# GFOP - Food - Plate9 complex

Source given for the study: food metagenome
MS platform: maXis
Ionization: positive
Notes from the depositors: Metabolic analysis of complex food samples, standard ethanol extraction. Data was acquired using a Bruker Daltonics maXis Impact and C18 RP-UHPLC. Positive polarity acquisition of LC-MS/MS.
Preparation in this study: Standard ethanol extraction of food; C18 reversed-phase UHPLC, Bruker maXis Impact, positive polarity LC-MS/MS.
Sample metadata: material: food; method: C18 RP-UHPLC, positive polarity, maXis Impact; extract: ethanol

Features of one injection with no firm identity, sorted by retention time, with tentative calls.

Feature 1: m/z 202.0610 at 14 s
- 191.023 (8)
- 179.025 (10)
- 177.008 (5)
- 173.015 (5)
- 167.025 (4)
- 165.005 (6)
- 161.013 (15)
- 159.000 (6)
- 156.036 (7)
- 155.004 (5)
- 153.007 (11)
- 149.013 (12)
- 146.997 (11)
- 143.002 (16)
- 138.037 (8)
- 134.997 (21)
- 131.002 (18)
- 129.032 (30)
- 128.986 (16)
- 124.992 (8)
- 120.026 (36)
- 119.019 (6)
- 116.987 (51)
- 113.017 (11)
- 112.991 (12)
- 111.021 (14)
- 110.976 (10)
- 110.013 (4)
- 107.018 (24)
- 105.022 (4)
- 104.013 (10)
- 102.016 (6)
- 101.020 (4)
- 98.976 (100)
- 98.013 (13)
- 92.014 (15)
Reads as calcium adduct ion (CaC4H15N2O3Na+). Estimated probability 0.51.

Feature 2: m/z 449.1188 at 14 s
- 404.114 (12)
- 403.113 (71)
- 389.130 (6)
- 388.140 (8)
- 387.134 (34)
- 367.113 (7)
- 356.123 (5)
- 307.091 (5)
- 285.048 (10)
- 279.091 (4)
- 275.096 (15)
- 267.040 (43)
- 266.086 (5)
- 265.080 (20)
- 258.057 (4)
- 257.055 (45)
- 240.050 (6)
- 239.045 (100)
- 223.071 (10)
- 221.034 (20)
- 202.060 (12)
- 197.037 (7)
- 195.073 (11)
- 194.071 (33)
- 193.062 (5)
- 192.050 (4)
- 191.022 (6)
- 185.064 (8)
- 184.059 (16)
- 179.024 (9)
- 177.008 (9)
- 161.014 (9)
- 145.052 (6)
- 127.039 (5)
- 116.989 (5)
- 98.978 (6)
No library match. Tentative formulas, best first: C20H21N2O10+, score 0.37; C24H21N2O5S+, score 0.21. Losses from the precursor: CH2O2 to 403.113.

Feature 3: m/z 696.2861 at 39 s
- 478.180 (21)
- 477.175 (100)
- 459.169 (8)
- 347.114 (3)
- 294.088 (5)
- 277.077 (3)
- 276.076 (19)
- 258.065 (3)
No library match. Tentative formulas, best first: C33H46NO15+, score 0.15; C40H42NO10+, score 0.11.
